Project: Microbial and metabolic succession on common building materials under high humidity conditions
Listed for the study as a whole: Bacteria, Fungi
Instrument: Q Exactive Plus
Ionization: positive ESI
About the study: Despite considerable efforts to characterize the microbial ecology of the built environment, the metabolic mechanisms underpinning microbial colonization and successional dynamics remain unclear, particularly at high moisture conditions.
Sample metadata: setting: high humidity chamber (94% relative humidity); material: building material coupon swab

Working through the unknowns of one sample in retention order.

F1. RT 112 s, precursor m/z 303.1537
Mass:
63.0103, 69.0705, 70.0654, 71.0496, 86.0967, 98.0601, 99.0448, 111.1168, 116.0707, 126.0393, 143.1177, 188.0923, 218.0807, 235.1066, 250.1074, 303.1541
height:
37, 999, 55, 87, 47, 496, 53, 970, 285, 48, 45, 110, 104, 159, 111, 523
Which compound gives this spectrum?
Ion formula probably C13H23N2O6+. This scan alone may not settle the call. (p = 0.73)

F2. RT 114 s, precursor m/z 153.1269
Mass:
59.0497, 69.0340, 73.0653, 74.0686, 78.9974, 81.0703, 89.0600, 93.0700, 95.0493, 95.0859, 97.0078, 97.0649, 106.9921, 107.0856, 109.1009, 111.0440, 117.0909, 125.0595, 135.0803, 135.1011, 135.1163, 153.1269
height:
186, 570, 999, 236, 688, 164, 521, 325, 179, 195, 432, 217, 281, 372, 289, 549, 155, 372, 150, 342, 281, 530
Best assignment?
Neutral losses: H2O to 135.1163, C2H6O to 107.0856, C4H8 to 97.0649. Peaks explained: 107.0856 C8H11+, 73.0653 C4H9O+, 69.0340 C4H5O+. Ion C10H17O+, likely [M+H]+ of C10H16O; structure open. (p = 0.75).
Ranked candidates for C10H16O [M+H]+: 1(7),8-p-Menthadien-2-ol, C=C1CCC(C(=C)C)CC1O (0.06); Myrtenol, CC1(C)C2CC=C(CO)C1C2 (0.06); Verbenol, CC1=CC(O)C2CC1C2(C)C (0.06); Pinocarveol, C=C1C(O)CC2CC1C2(C)C (0.06); none of these (0.76)

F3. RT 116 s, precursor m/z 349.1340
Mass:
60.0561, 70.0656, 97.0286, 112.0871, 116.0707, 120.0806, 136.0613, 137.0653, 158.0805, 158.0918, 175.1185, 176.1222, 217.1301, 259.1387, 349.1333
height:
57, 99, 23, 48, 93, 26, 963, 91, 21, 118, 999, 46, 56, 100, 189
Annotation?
Ion C12H21N4O8+, likely [M+H]+ of C12H20N4O8; structure open. This scan alone may not settle the call. (p = 0.80).
Ranked candidates for C12H20N4O8 [M+H]+: NC(N)=NCCCC(N)C(=O)OC(=O)CC(O)(CC(=O)O)C(=O)O (0.14); NC(N)=NCCCC(N)C(=O)OC(CC(=O)O)(CC(=O)O)C(=O)O (0.05); N2-(2-Carboxymethyl-2-hydroxysuccinoyl)arginine, COC(=O)C(O)(CC(=O)O)C(=O)NC(CCCNC(=N)N)C(=O)O (0.04); none of these (0.77)

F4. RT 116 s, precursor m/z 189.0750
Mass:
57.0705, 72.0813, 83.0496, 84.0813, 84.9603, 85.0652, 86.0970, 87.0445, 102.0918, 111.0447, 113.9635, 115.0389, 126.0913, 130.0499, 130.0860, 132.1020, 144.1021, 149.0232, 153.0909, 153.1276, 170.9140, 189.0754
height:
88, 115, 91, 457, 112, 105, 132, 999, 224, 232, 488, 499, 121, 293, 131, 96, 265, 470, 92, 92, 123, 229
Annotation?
Low-mass fragments fit 130.0499 C5H8NO3+, 126.0913 C7H12NO+, 115.0389 C5H7O3+, 111.0447 C6H7O2+, 87.0445 C4H7O2+, 85.0652 C5H9O+, 84.0813 C5H10N+, 83.0496 C5H7O+. Formula: undetermined. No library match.

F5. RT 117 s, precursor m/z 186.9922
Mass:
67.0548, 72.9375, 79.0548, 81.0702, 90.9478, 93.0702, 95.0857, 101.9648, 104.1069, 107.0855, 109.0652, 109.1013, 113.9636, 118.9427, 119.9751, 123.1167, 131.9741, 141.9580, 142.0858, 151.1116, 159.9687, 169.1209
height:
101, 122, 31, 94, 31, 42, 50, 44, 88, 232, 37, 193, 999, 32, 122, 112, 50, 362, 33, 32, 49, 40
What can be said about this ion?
Likely inorganic or metal-containing ion. (p = 0.80)

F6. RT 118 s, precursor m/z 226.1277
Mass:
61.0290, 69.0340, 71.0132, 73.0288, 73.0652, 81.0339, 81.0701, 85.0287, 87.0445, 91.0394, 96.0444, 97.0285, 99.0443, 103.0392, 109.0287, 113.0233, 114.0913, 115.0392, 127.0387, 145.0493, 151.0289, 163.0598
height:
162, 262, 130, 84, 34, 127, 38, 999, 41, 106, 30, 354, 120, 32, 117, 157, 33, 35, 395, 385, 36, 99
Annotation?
Main product ions: 145.0493 C6H9O4+, 127.0387 C6H7O3+, 97.0285 C5H5O2+, 85.0287 C4H5O2+. [M+NH4]+ of C8H16O6; a weak lead is Eleutheroside C, CCOC1OC(CO)C(O)C(O)C1O or something close to it. (p = 0.62).
Ranked candidates for C8H16O6 [M+NH4]+: Eleutheroside C, CCOC1OC(CO)C(O)C(O)C1O (0.62); 5-ethoxy-2-(hydroxymethyl)oxane-3,4,5-triol, CCOC1(O)COC(CO)C(O)C1O (0.05); none of these (0.33)

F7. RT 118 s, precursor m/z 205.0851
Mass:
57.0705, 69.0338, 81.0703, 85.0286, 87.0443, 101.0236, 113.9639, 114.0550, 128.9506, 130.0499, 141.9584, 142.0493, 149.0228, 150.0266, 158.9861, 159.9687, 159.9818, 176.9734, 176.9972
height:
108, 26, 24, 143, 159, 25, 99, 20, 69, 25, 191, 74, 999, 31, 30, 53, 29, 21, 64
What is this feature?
Neutral losses: C4H8 to 149.0228. Likely Monobutyl phthalate, CCCCOC(=O)c1ccccc1C(=O)O (C12H14O4, [M+H-H2O]+). (p = 0.74).
Ranked candidates for C12H14O4 [M+H-H2O]+: Monobutyl phthalate, CCCCOC(=O)c1ccccc1C(=O)O (0.74); none of these (0.26)

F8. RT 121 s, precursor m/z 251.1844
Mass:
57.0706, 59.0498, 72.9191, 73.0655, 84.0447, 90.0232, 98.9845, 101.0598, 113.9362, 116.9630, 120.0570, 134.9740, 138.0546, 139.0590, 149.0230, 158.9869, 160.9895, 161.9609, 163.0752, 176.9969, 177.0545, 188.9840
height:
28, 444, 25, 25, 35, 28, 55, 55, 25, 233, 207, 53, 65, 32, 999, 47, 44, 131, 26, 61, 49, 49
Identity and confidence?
Ion formula probably C12H27O5+. This spectrum alone may not be enough to confirm it. Some main peaks are unassigned, so the spectrum may be mixed.
